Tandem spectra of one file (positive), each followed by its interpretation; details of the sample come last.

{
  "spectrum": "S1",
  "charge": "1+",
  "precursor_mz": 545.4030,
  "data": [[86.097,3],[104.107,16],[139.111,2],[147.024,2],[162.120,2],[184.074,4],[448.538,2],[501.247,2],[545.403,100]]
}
By mass alone: 104.107 C5H14NO+, 86.097 C5H12N+. Commonly read as 104.107 (choline), though other structures fit. Elutes at 7.7 min.

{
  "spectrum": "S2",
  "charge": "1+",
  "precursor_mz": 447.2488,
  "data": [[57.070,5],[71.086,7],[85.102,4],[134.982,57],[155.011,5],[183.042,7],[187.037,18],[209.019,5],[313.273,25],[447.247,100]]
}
Tentatively CCCCCCCCCCCCCCCC(=O)OCC(O)COP(=O)(O)OC or a related isomer (C20H41O7P, [M+Na]+). Class: Glycerophospholipids. Elutes at 7.9 min.
Fragment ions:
- m/z 57.070 C4H9+
- m/z 71.086 C5H11+
- m/z 85.102 C6H13+
- m/z 134.982 CH5NaO4P+
- m/z 209.019 C4H11NaO6P+
- m/z 447.247 C20H41NaO7P+ (precursor)
Ranked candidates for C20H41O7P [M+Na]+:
- CCCCCCCCCCCCCCCC(=O)OCC(O)COP(=O)(O)OC (0.56)
- CCCCCCCCCCCCCCCC(=O)OC(CO)COP(=O)(O)OC (in silico) (0.05)
- other (0.39)

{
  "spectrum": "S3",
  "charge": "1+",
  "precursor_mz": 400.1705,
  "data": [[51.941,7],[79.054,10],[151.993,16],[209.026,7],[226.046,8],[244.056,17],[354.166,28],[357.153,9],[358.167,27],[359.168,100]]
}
Losses from the precursor: CH2O2 to 354.166. By mass alone: 79.054 C6H7+. Tentative formulas, best first: C21H26N3O3S+, score 0.14. Elutes at 7.8 min.

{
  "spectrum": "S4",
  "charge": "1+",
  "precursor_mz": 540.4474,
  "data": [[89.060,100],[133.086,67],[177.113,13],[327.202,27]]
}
Tentatively CCCCCCCCCCCCCCOCCOCCOCCOCCOCCOCCOCCO or a related isomer (C28H58O8, [M+NH4]+). Class: Organooxygen compounds. Elutes at 7.7 min.
Fragment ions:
- m/z 327.202 C14H31O8+
Ranked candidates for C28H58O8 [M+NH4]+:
- CCCCCCCCCCCCCCOCCOCCOCCOCCOCCOCCOCCO (0.61)
- other (0.39)

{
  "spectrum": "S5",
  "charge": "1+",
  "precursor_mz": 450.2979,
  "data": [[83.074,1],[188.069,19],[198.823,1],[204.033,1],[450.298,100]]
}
Tentatively the lipid FA 18:2 amide of phenylalanine (C27H41NO3, [M+Na]+). This ion alone may not settle the call. Elutes at 7.9 min.
Fragment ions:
- m/z 188.069 C9H11NNaO2+
- m/z 450.298 C27H41NNaO3+ (precursor)

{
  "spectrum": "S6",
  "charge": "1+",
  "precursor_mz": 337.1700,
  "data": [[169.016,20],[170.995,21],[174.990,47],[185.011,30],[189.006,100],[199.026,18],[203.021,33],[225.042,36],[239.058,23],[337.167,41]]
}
Reads as nickel adduct ion (NiC15H35O2S+). Elutes at 7.9 min.

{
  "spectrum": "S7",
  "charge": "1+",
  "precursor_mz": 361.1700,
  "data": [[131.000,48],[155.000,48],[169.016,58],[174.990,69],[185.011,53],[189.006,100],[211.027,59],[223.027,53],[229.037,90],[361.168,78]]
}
Reads as nickel adduct ion (NiC17H35O2S+). Elutes at 7.8 min.

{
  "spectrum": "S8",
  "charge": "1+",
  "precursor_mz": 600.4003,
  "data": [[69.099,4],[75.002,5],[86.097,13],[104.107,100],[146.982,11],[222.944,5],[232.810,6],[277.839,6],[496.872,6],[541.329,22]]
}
Likely formula C30H60NO7P ([M+Na]+, ion C30H60NNaO7P+). Class: Glycerophospholipids. Elutes at 7.7 min.
Fragment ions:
- m/z 86.097 C5H12N+
- m/z 104.107 C5H14NO+
- m/z 146.982 C2H5NaO4P+
- m/z 541.329 C27H51NaO7P+ (C3H9N lost)

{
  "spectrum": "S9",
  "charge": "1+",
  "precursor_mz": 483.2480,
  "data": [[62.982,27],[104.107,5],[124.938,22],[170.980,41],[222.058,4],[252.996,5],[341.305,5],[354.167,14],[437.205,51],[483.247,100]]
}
Losses from the precursor: C2H6O to 437.205. By mass alone: 104.107 C5H14NO+. Elutes at 7.8 min.

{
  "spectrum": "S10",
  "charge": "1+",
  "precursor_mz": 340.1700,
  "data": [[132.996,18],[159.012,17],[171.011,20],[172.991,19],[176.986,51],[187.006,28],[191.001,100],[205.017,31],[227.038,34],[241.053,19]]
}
Unknown. Elutes at 7.9 min.

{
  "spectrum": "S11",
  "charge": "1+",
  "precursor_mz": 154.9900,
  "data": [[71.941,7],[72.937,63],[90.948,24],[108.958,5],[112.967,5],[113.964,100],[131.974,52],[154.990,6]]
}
Likely inorganic or metal-containing ion. Elutes at 7.8 min.

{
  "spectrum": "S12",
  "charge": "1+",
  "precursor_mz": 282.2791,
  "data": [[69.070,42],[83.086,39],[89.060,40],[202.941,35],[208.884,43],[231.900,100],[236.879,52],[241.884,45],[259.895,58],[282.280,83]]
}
The ion is C18H36NO+. Elutes at 7.8 min.

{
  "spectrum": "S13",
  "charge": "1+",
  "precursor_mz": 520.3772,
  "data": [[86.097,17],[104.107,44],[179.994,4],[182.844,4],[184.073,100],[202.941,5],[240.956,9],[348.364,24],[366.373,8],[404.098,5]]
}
The ion is C27H55NO6P+. Class: Glycerophospholipids. Elutes at 7.8 min.
Fragment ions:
- m/z 86.097 C5H12N+
- m/z 104.107 C5H14NO+
- m/z 184.073 C5H15NO4P+
- m/z 348.364 C24H46N+
- m/z 366.373 C24H48NO+

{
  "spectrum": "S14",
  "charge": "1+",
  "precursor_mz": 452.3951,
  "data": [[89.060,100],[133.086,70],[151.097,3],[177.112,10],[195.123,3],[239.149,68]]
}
Likely CCCCCCCCCCCCCCOCCOCCOCCOCCOCCO or a close isomer (C24H50O6, [M+NH4]+). Elutes at 7.8 min.
Fragment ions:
- m/z 239.149 C10H23O6+
Ranked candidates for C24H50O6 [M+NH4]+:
- CCCCCCCCCCCCCCOCCOCCOCCOCCOCCO (0.75)
- other (0.25)

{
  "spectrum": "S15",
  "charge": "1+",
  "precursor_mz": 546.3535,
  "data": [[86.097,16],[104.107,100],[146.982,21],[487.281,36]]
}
Tentatively the lipid LPC 18:0 (C26H54NO7P, [M+Na]+). Elutes at 7.9 min.
Fragment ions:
- m/z 86.097 C5H12N+
- m/z 104.107 C5H14NO+
- m/z 146.982 C2H5NaO4P+
- m/z 487.281 C23H45NaO7P+ (C3H9N lost)

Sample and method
Organism or sample type: Mus musculus
MS platform: Q Exactive
Study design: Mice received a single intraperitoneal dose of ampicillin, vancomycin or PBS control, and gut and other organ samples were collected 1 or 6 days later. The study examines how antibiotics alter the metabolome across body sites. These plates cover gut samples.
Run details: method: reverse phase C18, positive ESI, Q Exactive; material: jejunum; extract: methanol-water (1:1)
Project: ABX 3D Mouse Plates 1-16
Tags: 3DMouse
Repository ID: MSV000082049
